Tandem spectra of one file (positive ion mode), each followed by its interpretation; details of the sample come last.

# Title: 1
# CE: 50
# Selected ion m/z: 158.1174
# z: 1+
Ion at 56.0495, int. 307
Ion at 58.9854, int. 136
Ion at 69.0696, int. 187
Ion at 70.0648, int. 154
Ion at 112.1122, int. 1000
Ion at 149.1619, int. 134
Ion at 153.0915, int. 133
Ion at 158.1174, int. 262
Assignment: Ion C8H16NO2+, likely [M+H]+ of C8H15NO2; structure open. Confidence 0.83. tR 6.3 min.
Peaks: 56.0495: C3H6N+; 69.0696: C5H9+; 70.0648: C4H8N+; 112.1122: C7H14N+; 158.1174: C8H16NO2+ (precursor)
Chance of each structure for C8H15NO2 [M+H]+: 0.15 2-(ethenylamino)-4-methylpentanoic acid, C=CNC(CC(C)C)C(=O)O; 0.09 2-methyl-4-(2-methylpropyl)-1,3-oxazolidin-5-one, CC(C)CC1NC(C)OC1=O; 0.06 2-(pentylideneamino)propanoic acid, CCCCC=NC(C)C(=O)O; 0.05 C=CNC(C(=O)O)C(C)CC (in silico); 0.65 none of these

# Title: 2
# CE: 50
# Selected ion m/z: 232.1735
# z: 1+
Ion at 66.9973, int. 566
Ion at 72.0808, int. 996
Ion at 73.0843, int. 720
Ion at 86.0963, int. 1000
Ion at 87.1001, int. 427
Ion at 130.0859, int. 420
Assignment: Tentatively ValylIsoleucine, CCC(C)C(NC(=O)C(N)C(C)C)C(=O)O or a related isomer (C11H22N2O3, [M+H]+). The selected precursor is its M+1 isotope peak. Confidence 0.51. tR 6.3 min.

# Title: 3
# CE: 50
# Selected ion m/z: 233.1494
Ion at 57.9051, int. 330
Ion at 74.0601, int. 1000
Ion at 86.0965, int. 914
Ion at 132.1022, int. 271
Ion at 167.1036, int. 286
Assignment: Ion C10H21N2O4+, likely [M+H]+ of C10H20N2O4; structure open. Confidence 0.84. tR 6.3 min.
Peaks: 74.0601: C3H8NO+; 86.0965: C5H12N+; 132.1022: C6H14NO2+

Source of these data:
Species: Escherichia coli
MS platform: Thermo Orbitrap Exploris 240
Dose: 4x MIC
Strain: clinical isolate
Material: culture supernatant
Time: 4 h
Dataset: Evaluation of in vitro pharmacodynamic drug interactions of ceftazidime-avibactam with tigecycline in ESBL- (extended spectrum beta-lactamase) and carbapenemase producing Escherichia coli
